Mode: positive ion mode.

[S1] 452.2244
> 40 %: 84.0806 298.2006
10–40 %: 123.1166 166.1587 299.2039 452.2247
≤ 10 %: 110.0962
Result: Tentatively COC(=O)CCC(=O)OCCN1C(C)(C)CC(OC(=O)CCC(=O)OC)CC1(C)C (C21H35NO8, [M+Na]+). Estimated probability 0.52. RT = 3.4 min.
Fragment ions: 84.0806 C5H10N+; 110.0962 C7H12N+; 123.1166 C9H15+; 166.1587 C11H20N+; 298.2006 C16H28NO4+ (C5H7NaO4 lost); 452.2247 precursor
Possible structures for C21H35NO8 [M+Na]+ (probability): 0.52 COC(=O)CCC(=O)OCCN1C(C)(C)CC(OC(=O)CCC(=O)OC)CC1(C)C; 0.48 not listed

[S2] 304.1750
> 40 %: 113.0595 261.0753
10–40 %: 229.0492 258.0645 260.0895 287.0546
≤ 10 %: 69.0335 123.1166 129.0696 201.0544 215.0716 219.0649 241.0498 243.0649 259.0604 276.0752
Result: C14H26NO6+; most likely C14H22O6 as [M+NH4]+. No structure assigned. Some main peaks are unassigned, so the spectrum may be mixed. RT = 3.4 min

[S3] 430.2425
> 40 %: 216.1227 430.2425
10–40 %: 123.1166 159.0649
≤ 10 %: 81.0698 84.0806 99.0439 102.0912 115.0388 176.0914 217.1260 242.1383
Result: [M+H]+ of C21H35NO8, probably COC(=O)CCC(=O)OCCN1C(C)(C)CC(OC(=O)CCC(=O)OC)CC1(C)C. Class: Carboxylic acids and derivatives. Estimated probability 0.78. RT = 3.4 min.
Fragment ions: 81.0698 C6H9+; 84.0806 C5H10N+ tetrahydropyridinium (piperidine type); 102.0912 C5H12NO+; 115.0388 C5H7O3+; 123.1166 C9H15+; 159.0649 C7H11O4+; 176.0914 C7H14NO4+; 216.1227 C10H18NO4+; 430.2425 precursor
Possible structures for C21H35NO8 [M+H]+ (probability): 0.78 COC(=O)CCC(=O)OCCN1C(C)(C)CC(OC(=O)CCC(=O)OC)CC1(C)C; 0.22 not listed

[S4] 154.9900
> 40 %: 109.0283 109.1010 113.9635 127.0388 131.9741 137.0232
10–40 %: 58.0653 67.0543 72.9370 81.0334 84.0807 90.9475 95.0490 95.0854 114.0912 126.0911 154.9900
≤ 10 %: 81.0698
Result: Probably not a sample metabolite as such: iron adduct ion, FeC4H7N2O+. Estimated probability 0.93. RT = 3.4 min

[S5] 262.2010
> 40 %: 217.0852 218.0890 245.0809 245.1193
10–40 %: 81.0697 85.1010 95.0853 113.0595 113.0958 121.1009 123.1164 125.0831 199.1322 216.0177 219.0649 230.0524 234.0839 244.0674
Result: Best ion formula, uncertain: C13H28NO4+. A better scan would help confirm this. RT = 3.4 min

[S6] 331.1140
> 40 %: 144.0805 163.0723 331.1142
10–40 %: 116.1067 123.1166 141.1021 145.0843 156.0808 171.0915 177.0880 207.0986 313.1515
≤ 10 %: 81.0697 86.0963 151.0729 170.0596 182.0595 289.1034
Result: The ion is C16H20NaO6+. A better scan would help confirm this. RT = 3.4 min

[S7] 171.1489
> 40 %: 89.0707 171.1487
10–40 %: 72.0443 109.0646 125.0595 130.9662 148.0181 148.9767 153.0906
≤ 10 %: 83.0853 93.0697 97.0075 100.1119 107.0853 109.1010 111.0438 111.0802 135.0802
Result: C9H19N2O+; most likely C9H18N2O as [M+H]+. No structure assigned. Estimated probability 0.82. RT = 3.4 min.
Fragment ions: 72.0443 C3H6NO+ (C6H13N lost); 83.0853 C6H11+ (C3H8N2O lost); 89.0707 C3H9N2O+ (C6H10 lost); 93.0697 C7H9+ (C2H10N2O lost); 100.1119 C6H14N+ (C3H5NO lost); 107.0853 C8H11+ (CH8N2O lost); 109.1010 C8H13+ (CH6N2O lost); 111.0802 C7H11O+ (C2H8N2 lost); 171.1487 precursor

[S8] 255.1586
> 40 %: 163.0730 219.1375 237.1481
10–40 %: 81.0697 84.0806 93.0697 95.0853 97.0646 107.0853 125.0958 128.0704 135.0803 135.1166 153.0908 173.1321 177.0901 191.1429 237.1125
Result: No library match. No formula scored well. Neutral losses: H2O to 237.1481, 2 H2O to 219.1375, CH2O2 + H2O to 191.1429. Fragments with one fitting formula: 153.0908 C9H13O2+, 135.1166 C10H15+, 135.0803 C9H11O+, 125.0958 C8H13O+, 107.0853 C8H11+, 97.0646 C6H9O+, 95.0853 C7H11+, 93.0697 C7H9+, 84.0806 C5H10N+, 81.0697 C6H9+. Often a marker: 84.0806 (lysine or pipecolate immonium); isomers are possible. RT = 3.4 min

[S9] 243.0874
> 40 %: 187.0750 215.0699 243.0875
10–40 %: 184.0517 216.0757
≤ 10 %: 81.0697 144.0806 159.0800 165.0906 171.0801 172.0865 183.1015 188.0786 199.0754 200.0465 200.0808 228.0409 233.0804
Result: Probably not a sample metabolite as such: calcium adduct ion, CaC8H20O4Na+. Estimated probability 0.51. RT = 3.4 min

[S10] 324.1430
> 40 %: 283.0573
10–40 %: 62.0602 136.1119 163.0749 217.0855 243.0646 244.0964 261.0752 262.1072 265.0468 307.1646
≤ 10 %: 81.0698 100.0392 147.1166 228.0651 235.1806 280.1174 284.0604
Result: Probably not a sample metabolite as such: calcium adduct ion, CaC10H26N3O6+. Estimated probability 0.55. RT = 3.5 min

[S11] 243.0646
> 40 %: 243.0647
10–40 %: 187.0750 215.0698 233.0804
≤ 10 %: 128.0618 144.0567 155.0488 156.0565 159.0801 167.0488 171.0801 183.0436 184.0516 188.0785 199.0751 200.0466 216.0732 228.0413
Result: C14H11O4+; most likely C14H10O4 as [M+H]+. No structure assigned. Estimated probability 0.89. RT = 3.5 min.
Fragment ions: 155.0488 C11H7O+ (C3H4O3 lost); 159.0801 C11H11O+ (C3O3 lost); 167.0488 C12H7O+ (C2H4O3 lost); 171.0801 C12H11O+ (C2O3 lost); 183.0436 C12H7O2+ (C2H4O2 lost); 184.0516 C12H8O2+•; 187.0750 C12H11O2+ (C2O2 lost); 199.0751 C13H11O2+ (CO2 lost); 215.0698 C13H11O3+ (CO lost); 243.0647 precursor

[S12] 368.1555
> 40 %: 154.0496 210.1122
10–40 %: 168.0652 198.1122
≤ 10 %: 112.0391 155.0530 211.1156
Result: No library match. No formula scored well. Fragments with one fitting formula: 168.0652 C8H10NO3+, 154.0496 C7H8NO3+. RT = 3.5 min

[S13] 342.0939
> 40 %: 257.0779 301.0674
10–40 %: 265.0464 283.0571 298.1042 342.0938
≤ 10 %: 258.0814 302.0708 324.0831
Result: Best ion formula, uncertain: C16H17NNaO6+. Another ion of the same compound would help confirm this. Estimated probability 0.81. RT = 3.5 min.
Fragment ions: 257.0779 C13H14NaO4+ (C3H3NO2 lost); 265.0464 C14H10NaO4+ (C2H7NO2 lost); 283.0571 C14H12NaO5+ (C2H5NO lost); 298.1042 C15H17NNaO4+ (CO2 lost); 301.0674 C14H14NaO6+ (C2H3N lost); 324.0831 C16H15NNaO5+ (H2O lost); 342.0938 precursor

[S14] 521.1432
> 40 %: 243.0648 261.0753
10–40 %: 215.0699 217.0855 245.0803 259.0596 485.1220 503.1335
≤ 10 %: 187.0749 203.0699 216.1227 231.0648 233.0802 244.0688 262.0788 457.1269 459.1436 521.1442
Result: Best ion formula, uncertain: C28H25O10+. Estimated probability 0.81. RT = 3.5 min.
Fragment ions: 187.0749 C12H11O2+; 215.0699 C13H11O3+; 217.0855 C13H13O3+; 231.0648 C13H11O4+; 233.0802 C13H13O4+; 243.0648 C14H11O4+; 245.0803 C14H13O4+; 259.0596 C14H11O5+; 261.0753 C14H13O5+; 457.1269 C27H21O7+ (CH2O2 + H2O lost); 485.1220 C28H21O8+ (2 H2O lost); 503.1335 C28H23O9+ (H2O lost); 521.1442 precursor

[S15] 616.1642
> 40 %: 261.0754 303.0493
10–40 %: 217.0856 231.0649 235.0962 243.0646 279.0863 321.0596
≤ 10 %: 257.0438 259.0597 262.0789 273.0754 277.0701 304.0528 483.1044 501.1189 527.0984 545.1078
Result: C29H30NO14+; most likely C29H26O14 as [M+NH4]+. No structure assigned. A better scan would help confirm this. Estimated probability 0.79. RT = 3.5 min.
Fragment ions: 217.0856 C13H13O3+; 231.0649 C13H11O4+; 235.0962 C13H15O4+; 243.0646 C14H11O4+; 257.0438 C14H9O5+; 259.0597 C14H11O5+; 261.0754 C14H13O5+; 273.0754 C15H13O5+; 277.0701 C14H13O6+; 279.0863 C14H15O6+; 303.0493 C15H11O7+; 321.0596 C15H13O8+; 545.1078 C29H21O11+ (H9NO3 lost)

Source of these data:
Organism: Alternaria
Mass spectrometer: Q Exactive
Study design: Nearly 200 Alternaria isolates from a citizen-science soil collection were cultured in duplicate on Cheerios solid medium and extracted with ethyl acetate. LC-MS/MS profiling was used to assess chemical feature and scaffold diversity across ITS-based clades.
Time: 3 weeks
Material: fungal culture extract
Method: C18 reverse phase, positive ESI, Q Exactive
Extract: ethyl acetate
Project: Chemical and Genetic Fungal Diversity
